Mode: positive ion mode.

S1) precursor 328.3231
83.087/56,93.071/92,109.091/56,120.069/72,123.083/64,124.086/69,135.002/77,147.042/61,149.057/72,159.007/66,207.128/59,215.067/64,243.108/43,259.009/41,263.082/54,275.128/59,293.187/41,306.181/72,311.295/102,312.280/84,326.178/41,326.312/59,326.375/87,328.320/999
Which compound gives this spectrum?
Tentative composition C20H42NO2+. A better scan would help confirm this. Elutes at 7.3 min.

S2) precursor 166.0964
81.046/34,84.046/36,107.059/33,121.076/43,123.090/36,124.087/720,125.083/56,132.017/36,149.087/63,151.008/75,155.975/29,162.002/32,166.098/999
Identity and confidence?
Mass differences fit C2H2O to 124.087. By mass alone: 124.087 C6H10N3+, 121.076 C7H9N2+. Formula: undetermined. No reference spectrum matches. Elutes at 7.4 min.

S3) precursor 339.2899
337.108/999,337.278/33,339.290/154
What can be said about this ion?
Tentative composition C21H39O3+. A better scan would help confirm this. Some main peaks are unassigned, so the spectrum may be mixed. Elutes at 7.4 min.

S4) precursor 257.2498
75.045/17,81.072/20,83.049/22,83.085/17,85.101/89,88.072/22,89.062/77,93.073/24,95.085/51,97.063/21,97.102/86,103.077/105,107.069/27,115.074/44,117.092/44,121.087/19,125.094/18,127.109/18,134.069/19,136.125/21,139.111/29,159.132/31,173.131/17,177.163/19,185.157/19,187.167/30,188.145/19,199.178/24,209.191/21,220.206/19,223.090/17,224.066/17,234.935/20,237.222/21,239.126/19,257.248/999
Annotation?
By mass alone: 117.092 C6H13O2+, 97.102 C7H13+. Formula: undetermined. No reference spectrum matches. Elutes at 7.5 min.

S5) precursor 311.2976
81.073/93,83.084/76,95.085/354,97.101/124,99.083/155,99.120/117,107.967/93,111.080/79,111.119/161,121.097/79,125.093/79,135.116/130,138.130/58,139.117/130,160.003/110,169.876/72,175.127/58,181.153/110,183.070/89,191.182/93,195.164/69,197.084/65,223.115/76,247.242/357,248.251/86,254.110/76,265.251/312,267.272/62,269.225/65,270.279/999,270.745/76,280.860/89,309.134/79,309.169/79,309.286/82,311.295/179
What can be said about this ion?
By mass alone: 97.101 C7H13+, 95.085 C7H11+. Formula: undetermined. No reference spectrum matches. Elutes at 7.5 min.

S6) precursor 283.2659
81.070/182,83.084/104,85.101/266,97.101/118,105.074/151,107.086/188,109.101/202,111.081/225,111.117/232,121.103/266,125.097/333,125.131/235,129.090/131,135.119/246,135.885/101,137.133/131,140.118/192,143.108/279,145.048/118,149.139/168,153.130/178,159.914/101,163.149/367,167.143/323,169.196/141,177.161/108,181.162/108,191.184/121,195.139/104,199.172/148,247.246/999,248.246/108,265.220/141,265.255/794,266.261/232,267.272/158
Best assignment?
Mass differences fit H2O to 265.255. By mass alone: 143.108 C8H15O2+, 137.133 C10H17+, 125.097 C8H13O+, 81.070 C6H9+. Formula: undetermined. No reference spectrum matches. Elutes at 7.6 min.

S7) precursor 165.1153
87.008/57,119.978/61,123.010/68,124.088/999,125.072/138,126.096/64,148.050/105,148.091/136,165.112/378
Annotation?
Formula: undetermined. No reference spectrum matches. Elutes at 7.6 min.

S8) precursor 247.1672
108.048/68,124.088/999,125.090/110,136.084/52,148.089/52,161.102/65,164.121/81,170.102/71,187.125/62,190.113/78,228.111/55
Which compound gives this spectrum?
Tentative composition C12H19N6+. A better scan would help confirm this. Elutes at 7.6 min.

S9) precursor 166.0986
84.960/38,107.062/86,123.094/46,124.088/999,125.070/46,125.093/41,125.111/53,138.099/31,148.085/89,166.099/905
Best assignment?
Mass differences fit C2H2O to 124.088. Formula candidates: C8H12N3O+ (35% of fragment height). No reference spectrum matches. Elutes at 7.7 min.

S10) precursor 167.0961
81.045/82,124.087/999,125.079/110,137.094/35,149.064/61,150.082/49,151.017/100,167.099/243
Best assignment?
Formula: undetermined. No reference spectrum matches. Elutes at 7.8 min.

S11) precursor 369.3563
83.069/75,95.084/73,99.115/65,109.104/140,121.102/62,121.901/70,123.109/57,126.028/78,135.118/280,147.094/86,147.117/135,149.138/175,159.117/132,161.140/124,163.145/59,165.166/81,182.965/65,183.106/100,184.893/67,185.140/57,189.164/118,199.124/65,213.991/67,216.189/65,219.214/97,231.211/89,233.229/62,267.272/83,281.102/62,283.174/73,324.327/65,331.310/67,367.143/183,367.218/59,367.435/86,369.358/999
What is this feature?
By mass alone: 161.140 C6H17N4O+, 159.117 C12H15+, 147.117 C11H15+, 121.102 C9H13+. Formula: undetermined. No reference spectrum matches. Elutes at 7.8 min.

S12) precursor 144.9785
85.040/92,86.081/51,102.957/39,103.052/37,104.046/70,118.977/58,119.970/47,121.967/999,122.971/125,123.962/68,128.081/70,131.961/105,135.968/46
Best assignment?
Likely inorganic or metal-containing ion. Elutes at 7.9 min.

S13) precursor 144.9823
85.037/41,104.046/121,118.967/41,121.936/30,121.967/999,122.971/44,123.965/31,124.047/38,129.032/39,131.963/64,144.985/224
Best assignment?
Likely inorganic or metal-containing ion. Elutes at 7.9 min.

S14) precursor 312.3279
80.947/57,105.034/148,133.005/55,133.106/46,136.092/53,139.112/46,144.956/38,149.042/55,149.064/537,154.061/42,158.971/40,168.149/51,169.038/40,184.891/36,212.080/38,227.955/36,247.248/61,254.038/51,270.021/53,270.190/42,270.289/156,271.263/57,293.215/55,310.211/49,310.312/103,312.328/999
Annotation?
Tentative composition C20H42NO+. A better scan would help confirm this. Elutes at 7.9 min.

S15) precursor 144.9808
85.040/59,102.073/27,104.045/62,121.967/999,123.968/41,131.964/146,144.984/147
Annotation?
Tentative composition C2H7ClO3P+. A better scan would help confirm this. Some main peaks are unassigned, so the spectrum may be mixed. Elutes at 8.0 min.

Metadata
Organism: Homo sapiens
Acquired on: impact
Clinical group: healthy
Time: day 0
Extract: ethanol-water (9:1)
Material: feces
Method: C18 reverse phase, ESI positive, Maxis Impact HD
Data set: Malawi Legume Study
MassIVE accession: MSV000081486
